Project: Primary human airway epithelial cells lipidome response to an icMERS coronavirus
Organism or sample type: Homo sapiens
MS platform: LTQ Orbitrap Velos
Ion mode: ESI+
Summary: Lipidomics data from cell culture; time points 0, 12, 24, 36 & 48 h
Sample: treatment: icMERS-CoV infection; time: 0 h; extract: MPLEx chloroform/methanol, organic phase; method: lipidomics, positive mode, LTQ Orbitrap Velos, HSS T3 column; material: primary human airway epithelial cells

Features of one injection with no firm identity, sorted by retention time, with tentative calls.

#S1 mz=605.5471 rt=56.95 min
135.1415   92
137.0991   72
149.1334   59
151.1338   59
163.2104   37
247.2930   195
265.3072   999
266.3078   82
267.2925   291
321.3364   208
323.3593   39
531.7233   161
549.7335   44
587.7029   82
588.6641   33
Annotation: Ion formula probably C39H73O4+. Some main peaks are unassigned, so the spectrum may be mixed.

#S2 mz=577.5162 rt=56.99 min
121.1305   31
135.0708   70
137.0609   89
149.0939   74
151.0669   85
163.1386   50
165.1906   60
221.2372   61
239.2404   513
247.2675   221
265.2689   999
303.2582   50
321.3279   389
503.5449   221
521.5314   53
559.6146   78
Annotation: The ion is C37H69O4+. This scan alone may not settle the call. Some main peaks are unassigned, so the spectrum may be mixed.

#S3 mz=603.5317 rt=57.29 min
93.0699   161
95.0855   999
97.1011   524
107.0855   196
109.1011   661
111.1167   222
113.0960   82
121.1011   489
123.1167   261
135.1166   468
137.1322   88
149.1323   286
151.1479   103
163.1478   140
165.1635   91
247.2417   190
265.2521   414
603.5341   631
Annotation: Likely formula C39H72O5 ([M+H-H2O]+, ion C39H71O4+). Likely class: Glycerolipids.
Peaks: 603.5341 C39H71O4+ (precursor) | 265.2521 C18H33O+ | 247.2417 C18H31+ | 165.1635 C12H21+ | 163.1478 C12H19+ | 151.1479 C11H19+ | 149.1323 C11H17+ | 137.1322 C10H17+ | 135.1166 C10H15+ | 123.1167 C9H15+ | 121.1011 C9H13+ | 113.0960 C7H13O+ | 111.1167 C8H15+ | 109.1011 C8H13+ | 107.0855 C8H11+ | 97.1011 C7H13+ | 95.0855 C7H11+ | 93.0699 C7H9+

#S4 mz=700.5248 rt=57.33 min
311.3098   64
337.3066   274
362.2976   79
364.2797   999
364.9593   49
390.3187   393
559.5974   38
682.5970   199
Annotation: The ion is C39H75NO7P+. This scan alone may not settle the call.

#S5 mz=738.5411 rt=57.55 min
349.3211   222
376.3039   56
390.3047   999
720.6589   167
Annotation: The ion is C42H77NO7P+. Likely class: Glycerophospholipids. This scan alone may not settle the call.

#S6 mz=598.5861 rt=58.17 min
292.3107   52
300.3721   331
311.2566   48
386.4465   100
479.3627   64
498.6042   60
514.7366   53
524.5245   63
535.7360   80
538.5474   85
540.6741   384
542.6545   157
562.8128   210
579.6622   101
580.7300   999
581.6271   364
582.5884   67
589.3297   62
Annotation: Likely inorganic or metal-containing ion.

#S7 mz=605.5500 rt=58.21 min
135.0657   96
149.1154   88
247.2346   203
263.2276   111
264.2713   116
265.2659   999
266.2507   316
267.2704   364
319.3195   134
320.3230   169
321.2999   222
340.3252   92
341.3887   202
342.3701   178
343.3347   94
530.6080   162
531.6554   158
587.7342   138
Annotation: The ion is C39H73O4+. This scan alone may not settle the call.

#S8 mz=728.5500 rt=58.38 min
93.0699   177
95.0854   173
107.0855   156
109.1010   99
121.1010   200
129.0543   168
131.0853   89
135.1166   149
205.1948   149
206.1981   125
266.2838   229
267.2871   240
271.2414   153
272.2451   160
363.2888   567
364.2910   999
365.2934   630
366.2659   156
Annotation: By mass alone: 135.1166 C10H15+, 131.0853 C10H11+, 129.0543 C6H9O3+, 121.1010 C9H13+, 109.1010 C8H13+, 107.0855 C8H11+, 95.0854 C7H11+, 93.0699 C7H9+. No confident formula. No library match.

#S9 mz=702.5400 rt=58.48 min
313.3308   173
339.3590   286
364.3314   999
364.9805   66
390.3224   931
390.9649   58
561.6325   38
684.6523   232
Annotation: The ion is C39H77NO7P+. This scan alone may not settle the call.

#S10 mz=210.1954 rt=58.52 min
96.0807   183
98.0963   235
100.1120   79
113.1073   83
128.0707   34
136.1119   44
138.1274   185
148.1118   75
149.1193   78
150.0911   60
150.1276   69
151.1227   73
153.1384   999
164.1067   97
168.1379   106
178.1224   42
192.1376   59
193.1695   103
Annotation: Likely formula C12H23N3 ([M+H]+, ion C12H24N3+).
Peaks: 193.1695 C12H21N2+ (NH3 lost) | 153.1384 C9H17N2+ (C3H7N lost) | 151.1227 C9H15N2+ (C3H9N lost) | 150.1276 C10H16N+ (C2H8N2 lost) | 138.1274 C9H16N+ (C3H8N2 lost) | 136.1119 C9H14N+ (C3H10N2 lost) | 113.1073 C6H13N2+ (C6H11N lost) | 100.1120 C6H14N+ | 98.0963 C6H12N+ | 96.0807 C6H10N+

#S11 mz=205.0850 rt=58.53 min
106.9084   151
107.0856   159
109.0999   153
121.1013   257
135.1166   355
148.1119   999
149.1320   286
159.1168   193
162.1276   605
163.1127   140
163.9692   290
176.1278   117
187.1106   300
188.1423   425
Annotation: By mass alone: 121.1013 C9H13+, 107.0856 C8H11+. No confident formula. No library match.

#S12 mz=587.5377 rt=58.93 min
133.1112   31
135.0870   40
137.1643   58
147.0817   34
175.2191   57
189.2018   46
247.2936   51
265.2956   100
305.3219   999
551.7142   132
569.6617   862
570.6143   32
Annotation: Ion formula probably C39H71O3+. This scan alone may not settle the call. Some main peaks are unassigned, so the spectrum may be mixed.

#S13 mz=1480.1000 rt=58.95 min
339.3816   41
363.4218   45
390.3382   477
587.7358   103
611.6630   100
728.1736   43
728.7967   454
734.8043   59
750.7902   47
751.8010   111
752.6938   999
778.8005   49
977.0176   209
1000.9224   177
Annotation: Ion formula probably C84H157N2O14P2+. Another ion of the same compound would help confirm this. Some main peaks are unassigned, so the spectrum may be mixed.

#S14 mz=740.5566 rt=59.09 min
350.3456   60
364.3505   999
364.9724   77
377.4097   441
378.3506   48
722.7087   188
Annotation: The ion is C42H79NO7P+. This scan alone may not settle the call. Some main peaks are unassigned, so the spectrum may be mixed.

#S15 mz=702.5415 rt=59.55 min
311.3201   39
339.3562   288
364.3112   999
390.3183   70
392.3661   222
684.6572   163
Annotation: Likely formula C39H76NO7P ([M+H]+, ion C39H77NO7P+). Likely class: Glycerophospholipids. This scan alone may not settle the call.

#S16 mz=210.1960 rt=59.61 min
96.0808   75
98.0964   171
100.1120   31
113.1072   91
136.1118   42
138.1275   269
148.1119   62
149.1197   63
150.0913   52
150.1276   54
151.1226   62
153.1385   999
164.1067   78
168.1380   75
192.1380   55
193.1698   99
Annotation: Likely formula C12H23N3 ([M+H]+, ion C12H24N3+).
Peaks: 193.1698 C12H21N2+ (NH3 lost) | 153.1385 C9H17N2+ (C3H7N lost) | 151.1226 C9H15N2+ (C3H9N lost) | 150.1276 C10H16N+ (C2H8N2 lost) | 138.1275 C9H16N+ (C3H8N2 lost) | 136.1118 C9H14N+ (C3H10N2 lost) | 113.1072 C6H13N2+ (C6H11N lost) | 98.0964 C6H12N+ | 96.0808 C6H10N+

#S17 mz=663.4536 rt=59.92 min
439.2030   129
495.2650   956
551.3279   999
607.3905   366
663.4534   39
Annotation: [M+H]+ of C42H63O4P, probably Tris(2,4-di-tert-butylphenyl)phosphate, CC(C)(C)c1ccc(OP(=O)(Oc2ccc(C(C)(C)C)cc2C(C)(C)C)Oc2ccc(C(C)(C)C)cc2C(C)(C)C)c(C(C)(C)C)c1. Likely class: Organic phosphoric acids and derivatives.
Peaks: 663.4534 C42H64O4P+ (precursor) | 607.3905 C38H56O4P+ (C4H8 lost) | 551.3279 C34H48O4P+ | 495.2650 C30H40O4P+ | 439.2030 C26H32O4P+
Structure candidates for C42H63O4P [M+H]+, most likely first: Tris(2,4-di-tert-butylphenyl)phosphate, CC(C)(C)c1ccc(OP(=O)(Oc2ccc(C(C)(C)C)cc2C(C)(C)C)Oc2ccc(C(C)(C)C)cc2C(C)(C)C)c(C(C)(C)C)c1 (0.80) | tris(3,5-ditert-butylphenyl) phosphate, CC(C)(C)c1cc(OP(=O)(Oc2cc(C(C)(C)C)cc(C(C)(C)C)c2)Oc2cc(C(C)(C)C)cc(C(C)(C)C)c2)cc(C(C)(C)C)c1 (0.04) | none of these (0.16)

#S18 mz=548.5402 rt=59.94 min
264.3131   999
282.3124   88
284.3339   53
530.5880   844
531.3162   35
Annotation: The ion is C36H70NO2+. This scan alone may not settle the call. Some main peaks are unassigned, so the spectrum may be mixed.

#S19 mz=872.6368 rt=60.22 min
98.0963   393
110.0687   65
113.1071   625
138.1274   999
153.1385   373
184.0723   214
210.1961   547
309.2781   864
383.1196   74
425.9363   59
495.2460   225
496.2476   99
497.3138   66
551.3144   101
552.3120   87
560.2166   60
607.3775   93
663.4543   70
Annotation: By mass alone: 153.1385 C9H17N2+, 138.1274 C9H16N+, 113.1071 C6H13N2+, 98.0963 C6H12N+. No confident formula. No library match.

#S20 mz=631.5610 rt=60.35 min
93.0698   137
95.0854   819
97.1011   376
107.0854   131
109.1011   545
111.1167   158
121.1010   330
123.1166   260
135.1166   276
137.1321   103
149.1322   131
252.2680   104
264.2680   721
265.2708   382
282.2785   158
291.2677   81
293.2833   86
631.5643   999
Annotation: Ion formula probably C41H75O4+. This scan alone may not settle the call.
Peaks: 631.5643 C41H75O4+ (precursor) | 293.2833 C20H37O+ | 291.2677 C20H35O+ | 149.1322 C11H17+ | 137.1321 C10H17+ | 135.1166 C10H15+ | 123.1166 C9H15+ | 121.1010 C9H13+ | 111.1167 C8H15+ | 109.1011 C8H13+ | 107.0854 C8H11+ | 97.1011 C7H13+ | 95.0854 C7H11+ | 93.0698 C7H9+

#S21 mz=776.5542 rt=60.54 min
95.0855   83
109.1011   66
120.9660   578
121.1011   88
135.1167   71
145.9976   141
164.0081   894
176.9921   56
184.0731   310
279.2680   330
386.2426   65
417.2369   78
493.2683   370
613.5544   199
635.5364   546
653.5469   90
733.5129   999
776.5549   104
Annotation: Ion formula probably C43H80NNaO7P+.
Peaks: 776.5549 C43H80NNaO7P+ (precursor) | 733.5129 C41H75NaO7P+ (C2H5N lost) | 635.5364 C41H72NaO3+ | 493.2683 C25H43NaO6P+ | 417.2369 C19H39NaO6P+ | 386.2426 C18H38NNaO4P+ | 279.2680 C19H35O+ | 176.9921 C3H7NaO5P+ | 164.0081 C2H8NNaO4P+ | 145.9976 C2H6NNaO3P+ | 135.1167 C10H15+ | 121.1011 C9H13+ | 109.1011 C8H13+ | 95.0855 C7H11+

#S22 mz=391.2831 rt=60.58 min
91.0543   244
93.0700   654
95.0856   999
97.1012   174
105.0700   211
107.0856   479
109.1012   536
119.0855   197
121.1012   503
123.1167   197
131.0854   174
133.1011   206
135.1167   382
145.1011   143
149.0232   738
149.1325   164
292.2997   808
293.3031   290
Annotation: Likely formula C24H38O4 ([M+H]+, ion C24H39O4+).
Peaks: 149.1325 C11H17+ | 149.0232 C8H5O3+ | 145.1011 C11H13+ | 135.1167 C10H15+ | 133.1011 C10H13+ | 131.0854 C10H11+ | 123.1167 C9H15+ | 121.1012 C9H13+ | 119.0855 C9H11+ | 109.1012 C8H13+ | 107.0856 C8H11+ | 105.0700 C8H9+ | 97.1012 C7H13+ | 95.0856 C7H11+ | 93.0700 C7H9+ | 91.0543 C7H7+

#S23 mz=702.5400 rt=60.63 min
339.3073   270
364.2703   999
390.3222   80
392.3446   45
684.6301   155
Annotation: Ion formula probably C39H77NO7P+.

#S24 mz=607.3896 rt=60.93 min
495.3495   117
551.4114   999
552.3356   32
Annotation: Ion formula probably C38H56O4P+. This scan alone may not settle the call.

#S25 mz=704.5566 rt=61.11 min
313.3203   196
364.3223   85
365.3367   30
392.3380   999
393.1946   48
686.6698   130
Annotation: Ion formula probably C39H79NO7P+.
